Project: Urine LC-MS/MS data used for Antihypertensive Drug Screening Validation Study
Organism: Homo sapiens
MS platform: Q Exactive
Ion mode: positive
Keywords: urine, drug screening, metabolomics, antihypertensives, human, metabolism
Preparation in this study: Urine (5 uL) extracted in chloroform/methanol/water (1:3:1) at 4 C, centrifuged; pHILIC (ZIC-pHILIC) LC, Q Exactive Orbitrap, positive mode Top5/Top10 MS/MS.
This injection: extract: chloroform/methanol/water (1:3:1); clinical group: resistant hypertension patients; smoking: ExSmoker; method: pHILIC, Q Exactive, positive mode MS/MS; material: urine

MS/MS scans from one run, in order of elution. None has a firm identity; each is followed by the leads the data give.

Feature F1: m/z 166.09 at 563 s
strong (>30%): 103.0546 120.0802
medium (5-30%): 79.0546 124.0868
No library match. No formula scored well.

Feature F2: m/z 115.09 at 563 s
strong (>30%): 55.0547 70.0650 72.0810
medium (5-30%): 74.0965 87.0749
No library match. No formula scored well.

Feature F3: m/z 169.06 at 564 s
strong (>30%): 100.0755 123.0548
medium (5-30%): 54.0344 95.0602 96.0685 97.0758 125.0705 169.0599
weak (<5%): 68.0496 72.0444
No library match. No formula scored well. By mass alone: 100.0755 C5H10NO+, 97.0758 C5H9N2+, 95.0602 C5H7N2+, 54.0344 C3H4N+.

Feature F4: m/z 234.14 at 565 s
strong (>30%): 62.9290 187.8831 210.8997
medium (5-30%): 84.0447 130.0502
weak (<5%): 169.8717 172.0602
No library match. No formula scored well.

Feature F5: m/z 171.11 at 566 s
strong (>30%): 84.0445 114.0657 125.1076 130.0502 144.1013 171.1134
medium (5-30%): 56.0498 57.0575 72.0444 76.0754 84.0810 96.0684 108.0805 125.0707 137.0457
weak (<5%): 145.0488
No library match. No formula scored well. By mass alone: 125.0707 C6H9N2O+, 114.0657 C4H8N3O+, 76.0754 C3H10NO+.

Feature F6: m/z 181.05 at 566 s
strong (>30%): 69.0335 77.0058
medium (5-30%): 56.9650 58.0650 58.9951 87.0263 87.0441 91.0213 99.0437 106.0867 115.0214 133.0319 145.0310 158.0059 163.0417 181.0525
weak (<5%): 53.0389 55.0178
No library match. No formula scored well. By mass alone: 106.0867 C4H12NO2+, 99.0437 C5H7O2+, 87.0441 C4H7O2+, 69.0335 C4H5O+.

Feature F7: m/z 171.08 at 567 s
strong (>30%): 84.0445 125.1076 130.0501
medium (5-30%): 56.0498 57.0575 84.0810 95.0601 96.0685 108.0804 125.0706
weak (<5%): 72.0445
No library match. No formula scored well. By mass alone: 108.0804 C7H10N+.

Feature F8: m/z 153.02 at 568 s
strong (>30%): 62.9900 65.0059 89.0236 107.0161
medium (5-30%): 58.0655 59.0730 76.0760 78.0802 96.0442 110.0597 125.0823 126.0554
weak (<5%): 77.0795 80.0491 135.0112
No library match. No formula scored well. By mass alone: 89.0236 C3H5O3+.

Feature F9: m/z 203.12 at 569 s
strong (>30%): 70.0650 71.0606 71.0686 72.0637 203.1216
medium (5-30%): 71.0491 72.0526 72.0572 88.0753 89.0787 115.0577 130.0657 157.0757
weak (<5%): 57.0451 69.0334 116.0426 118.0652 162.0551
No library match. No formula scored well. By mass alone: 130.0657 C9H8N+, 88.0753 C4H10NO+, 71.0606 C3H7N2+, 71.0491 C4H7O+, 70.0650 C4H8N+, 57.0451 C2H5N2+. Often a marker: 130.0657 (indole methylene), 70.0650 (proline immonium); isomers are possible.

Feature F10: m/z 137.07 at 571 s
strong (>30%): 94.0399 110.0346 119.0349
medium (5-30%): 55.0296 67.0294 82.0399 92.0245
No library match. No formula scored well. By mass alone: 94.0399 C4H4N3+, 92.0245 C4H2N3+, 82.0399 C3H4N3+, 67.0294 C3H3N2+, 55.0296 C2H3N2+.

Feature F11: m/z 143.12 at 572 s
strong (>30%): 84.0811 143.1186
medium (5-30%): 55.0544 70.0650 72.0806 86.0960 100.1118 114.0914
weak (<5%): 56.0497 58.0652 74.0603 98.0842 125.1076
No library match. No formula scored well. By mass alone: 84.0811 C5H10N+, 74.0603 C3H8NO+, 58.0652 C3H8N+, 55.0544 C4H7+. Often a marker: 84.0811 (lysine or pipecolate immonium); isomers are possible.

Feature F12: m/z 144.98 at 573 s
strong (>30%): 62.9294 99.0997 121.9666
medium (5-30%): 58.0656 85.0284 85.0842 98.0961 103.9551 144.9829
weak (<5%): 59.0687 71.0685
Likely inorganic or metal-containing ion. This scan alone may not settle the call.

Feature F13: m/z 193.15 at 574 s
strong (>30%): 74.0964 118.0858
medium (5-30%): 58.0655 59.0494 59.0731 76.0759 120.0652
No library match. No formula scored well. By mass alone: 74.0964 C4H12N+, 58.0655 C3H8N+.

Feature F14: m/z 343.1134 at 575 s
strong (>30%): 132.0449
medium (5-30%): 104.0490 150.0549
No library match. No formula scored well. By mass alone: 104.0490 C7H6N+.

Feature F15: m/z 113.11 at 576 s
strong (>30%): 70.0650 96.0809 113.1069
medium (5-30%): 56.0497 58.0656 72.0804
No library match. No formula scored well.

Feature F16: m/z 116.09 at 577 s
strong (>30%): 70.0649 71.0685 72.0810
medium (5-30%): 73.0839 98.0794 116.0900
The ion is C5H11N2O+. What was isolated is the M+1 isotope of that ion.

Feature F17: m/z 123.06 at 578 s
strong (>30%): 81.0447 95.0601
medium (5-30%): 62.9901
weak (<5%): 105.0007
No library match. No formula scored well.

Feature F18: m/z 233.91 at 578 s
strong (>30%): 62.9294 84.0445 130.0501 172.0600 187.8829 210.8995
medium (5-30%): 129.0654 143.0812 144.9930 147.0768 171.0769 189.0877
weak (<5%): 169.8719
Likely inorganic or metal-containing ion. This scan alone may not settle the call.

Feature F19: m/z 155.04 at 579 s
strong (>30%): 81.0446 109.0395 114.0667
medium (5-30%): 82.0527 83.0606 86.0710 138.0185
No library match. No formula scored well. By mass alone: 81.0446 C4H5N2+.

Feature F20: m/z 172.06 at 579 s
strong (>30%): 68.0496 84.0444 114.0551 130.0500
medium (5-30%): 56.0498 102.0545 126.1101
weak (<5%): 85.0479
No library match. No formula scored well. By mass alone: 130.0500 C5H8NO3+, 114.0551 C5H8NO2+, 102.0545 C4H8NO2+, 84.0444 C4H6NO+, 68.0496 C4H6N+, 56.0498 C3H6N+. Often a marker: 84.0444 (glutamate or glutamine fragment); isomers are possible.

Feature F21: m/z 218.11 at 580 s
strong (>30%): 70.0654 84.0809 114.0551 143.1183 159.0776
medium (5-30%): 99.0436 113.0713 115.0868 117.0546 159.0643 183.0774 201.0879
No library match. No formula scored well. By mass alone: 143.1183 C7H15N2O+.

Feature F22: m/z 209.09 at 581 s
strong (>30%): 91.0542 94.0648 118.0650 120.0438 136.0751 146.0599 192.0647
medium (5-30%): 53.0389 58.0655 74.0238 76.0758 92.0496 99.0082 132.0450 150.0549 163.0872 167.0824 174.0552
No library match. No formula scored well. By mass alone: 118.0650 C8H8N+, 99.0082 C4H3O3+, 94.0648 C6H8N+, 76.0758 C3H10NO+, 74.0238 C2H4NO2+, 58.0655 C3H8N+, 53.0389 C4H5+.

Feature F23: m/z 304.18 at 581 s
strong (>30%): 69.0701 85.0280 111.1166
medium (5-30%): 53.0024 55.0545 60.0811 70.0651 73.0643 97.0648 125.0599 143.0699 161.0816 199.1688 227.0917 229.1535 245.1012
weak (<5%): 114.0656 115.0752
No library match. No formula scored well. By mass alone: 125.0599 C7H9O2+, 111.1166 C8H15+, 97.0648 C6H9O+, 85.0280 C4H5O2+, 70.0651 C4H8N+, 69.0701 C5H9+, 60.0811 C3H10N+, 55.0545 C4H7+. Often a marker: 85.0280 (the acylcarnitine marker); isomers are possible.

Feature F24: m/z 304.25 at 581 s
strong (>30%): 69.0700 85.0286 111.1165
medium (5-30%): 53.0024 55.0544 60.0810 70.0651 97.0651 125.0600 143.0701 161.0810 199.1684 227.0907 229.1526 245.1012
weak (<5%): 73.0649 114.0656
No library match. No formula scored well. By mass alone: 161.0810 C7H13O4+, 111.1165 C8H15+, 97.0651 C6H9O+, 85.0286 C4H5O2+, 70.0651 C4H8N+, 69.0700 C5H9+, 60.0810 C3H10N+, 55.0544 C4H7+. Often a marker: 85.0286 (the acylcarnitine marker); isomers are possible.

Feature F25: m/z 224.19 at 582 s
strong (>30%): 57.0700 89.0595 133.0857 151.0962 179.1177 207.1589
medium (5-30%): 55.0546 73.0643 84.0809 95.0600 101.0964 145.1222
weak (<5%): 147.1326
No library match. No formula scored well.
